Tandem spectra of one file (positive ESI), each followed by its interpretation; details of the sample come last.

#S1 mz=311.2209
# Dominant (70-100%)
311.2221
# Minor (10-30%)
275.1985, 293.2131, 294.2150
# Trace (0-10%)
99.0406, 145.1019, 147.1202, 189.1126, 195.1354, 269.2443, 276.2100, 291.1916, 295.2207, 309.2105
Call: Likely formula C18H30O4 ([M+H]+, ion C18H31O4+). tR 4.4 min.

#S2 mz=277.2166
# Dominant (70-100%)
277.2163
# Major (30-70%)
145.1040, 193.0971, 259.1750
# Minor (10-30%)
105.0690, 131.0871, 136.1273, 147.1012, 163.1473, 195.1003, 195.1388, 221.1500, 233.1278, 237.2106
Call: Ion formula probably C18H29O2+. Some main peaks are unassigned, so the spectrum may be mixed. tR 4.4 min.

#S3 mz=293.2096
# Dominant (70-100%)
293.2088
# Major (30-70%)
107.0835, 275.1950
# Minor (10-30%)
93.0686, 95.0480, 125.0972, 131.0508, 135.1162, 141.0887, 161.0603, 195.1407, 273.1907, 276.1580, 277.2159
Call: Ion formula probably C18H29O3+. A better scan would help confirm this. tR 4.4 min.

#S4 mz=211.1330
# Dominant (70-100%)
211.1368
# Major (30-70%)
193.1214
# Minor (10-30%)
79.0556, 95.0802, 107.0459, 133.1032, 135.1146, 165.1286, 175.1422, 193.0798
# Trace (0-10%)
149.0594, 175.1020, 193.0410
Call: Losses from the precursor: H2O to 193.1214, CH2O2 to 165.1286. Formula: undetermined. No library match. tR 4.4 min.

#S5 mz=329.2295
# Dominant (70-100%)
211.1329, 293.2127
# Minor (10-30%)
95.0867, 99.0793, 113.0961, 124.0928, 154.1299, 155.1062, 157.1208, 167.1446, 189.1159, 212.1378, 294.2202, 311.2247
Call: Ion formula probably C18H33O5+. A better scan would help confirm this. tR 4.5 min.
Peaks: m/z 95.0867 C7H11+; m/z 99.0793 C6H11O+; m/z 113.0961 C7H13O+; m/z 155.1062 C9H15O2+; m/z 157.1208 C9H17O2+; m/z 211.1329 C12H19O3+; m/z 293.2127 C18H29O3+ (2 H2O lost)

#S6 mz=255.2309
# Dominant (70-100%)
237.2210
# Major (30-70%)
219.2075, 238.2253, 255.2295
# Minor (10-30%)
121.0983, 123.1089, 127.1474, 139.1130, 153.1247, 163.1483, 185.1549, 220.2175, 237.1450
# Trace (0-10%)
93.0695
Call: Likely formula C16H30O2 ([M+H]+, ion C16H31O2+). tR 4.5 min.

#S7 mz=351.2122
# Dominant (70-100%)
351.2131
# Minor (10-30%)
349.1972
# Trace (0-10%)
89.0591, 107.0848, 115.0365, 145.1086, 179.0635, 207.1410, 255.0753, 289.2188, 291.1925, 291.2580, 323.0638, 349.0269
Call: Ion formula C18H32NaO5+; adduct and structure open. This ion alone may not settle the call. tR 4.5 min.

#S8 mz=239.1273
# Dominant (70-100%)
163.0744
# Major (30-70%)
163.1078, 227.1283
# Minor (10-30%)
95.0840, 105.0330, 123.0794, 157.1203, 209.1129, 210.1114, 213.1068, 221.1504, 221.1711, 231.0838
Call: Ion formula probably C13H19O4+. tR 4.5 min.
Peaks: m/z 95.0840 C7H11+; m/z 105.0330 C7H5O+; m/z 123.0794 C8H11O+; m/z 163.0744 C10H11O2+ (C3H8O2 lost)

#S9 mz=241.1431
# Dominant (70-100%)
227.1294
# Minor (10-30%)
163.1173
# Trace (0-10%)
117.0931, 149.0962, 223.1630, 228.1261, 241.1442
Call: Ion formula probably C13H21O4+. A better scan would help confirm this. tR 4.5 min.

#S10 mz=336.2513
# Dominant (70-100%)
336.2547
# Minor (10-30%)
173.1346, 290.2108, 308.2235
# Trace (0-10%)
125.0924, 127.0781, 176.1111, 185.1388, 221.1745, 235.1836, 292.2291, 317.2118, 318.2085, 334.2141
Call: Ion formula C20H34NO3+; adduct and structure open. A better scan would help confirm this. tR 4.6 min.

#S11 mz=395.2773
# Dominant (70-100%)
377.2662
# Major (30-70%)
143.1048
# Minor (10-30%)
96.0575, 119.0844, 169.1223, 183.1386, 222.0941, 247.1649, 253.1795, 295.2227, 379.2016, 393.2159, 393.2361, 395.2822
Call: Ion formula probably C23H39O5+. A better scan would help confirm this. Some main peaks are unassigned, so the spectrum may be mixed. tR 4.6 min.

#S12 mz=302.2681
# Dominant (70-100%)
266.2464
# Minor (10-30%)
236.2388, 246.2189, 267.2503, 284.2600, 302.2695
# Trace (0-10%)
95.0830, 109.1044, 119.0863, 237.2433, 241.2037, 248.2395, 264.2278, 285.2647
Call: A weak lead: SPB 17:1;O3, C17H35NO3, [M+H]+. tR 4.6 min.
Peaks: m/z 236.2388 C16H30N+ (CH6O3 lost); m/z 266.2464 C17H32NO+ (2 H2O lost); m/z 284.2600 C17H34NO2+ (H2O lost); m/z 302.2695 C17H36NO3+ (precursor)

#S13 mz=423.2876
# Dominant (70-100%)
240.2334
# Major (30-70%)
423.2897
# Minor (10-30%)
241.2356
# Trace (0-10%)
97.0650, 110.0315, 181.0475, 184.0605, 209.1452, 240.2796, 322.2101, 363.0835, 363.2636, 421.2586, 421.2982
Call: Likely CCCCCCCCCCCC(=O)NCCC[N+](C)(C)CC(O)CS(=O)(=O)[O-] or a close isomer (C20H42N2O5S, [M+H]+). tR 4.6 min.
Structure candidates for C20H42N2O5S [M+H]+, most likely first: CCCCCCCCCCCC(=O)NCCC[N+](C)(C)CC(O)CS(=O)(=O)[O-] (75%); other (25%)
Peaks: m/z 240.2334 C15H30NO+; m/z 423.2897 C20H43N2O5S+ (precursor)

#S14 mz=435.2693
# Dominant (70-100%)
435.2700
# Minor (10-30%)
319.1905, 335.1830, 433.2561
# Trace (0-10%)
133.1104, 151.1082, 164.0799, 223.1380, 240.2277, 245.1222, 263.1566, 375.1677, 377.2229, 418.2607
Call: Ion formula probably C25H39O6+. A better scan would help confirm this. tR 4.6 min.

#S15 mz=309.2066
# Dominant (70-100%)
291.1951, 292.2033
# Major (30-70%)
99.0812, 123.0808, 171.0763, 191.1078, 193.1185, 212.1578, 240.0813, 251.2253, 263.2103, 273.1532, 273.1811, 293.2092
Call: Ion formula probably C18H29O4+. tR 4.6 min.

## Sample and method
Sample origin: Homo sapiens
MS platform: maXis
Preparation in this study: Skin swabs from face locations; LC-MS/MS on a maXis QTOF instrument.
This injection: treatment: Colgate facial cleanser; time: day 1, 24 hours after first use; material: facial skin swab
Dataset: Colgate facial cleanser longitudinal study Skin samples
